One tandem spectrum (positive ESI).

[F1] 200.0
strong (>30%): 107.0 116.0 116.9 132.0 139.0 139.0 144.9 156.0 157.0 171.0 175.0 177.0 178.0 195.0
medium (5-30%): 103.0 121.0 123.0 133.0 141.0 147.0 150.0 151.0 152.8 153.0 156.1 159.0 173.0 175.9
Likely inorganic or metal-containing ion. Observed at 1.1 min.

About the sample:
Organism listed for the study: Bryozoan and Tunicates
Instrument: maXis
Study design: Extracts of bryozoan and tunicate invertebrates from a reef were profiled by UPLC-MS/MS for molecular networking.
Preparation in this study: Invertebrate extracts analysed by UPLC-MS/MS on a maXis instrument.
Material: invertebrate extract (bryozoan or tunicate)
Method: UPLC-MS/MS, maXis
Data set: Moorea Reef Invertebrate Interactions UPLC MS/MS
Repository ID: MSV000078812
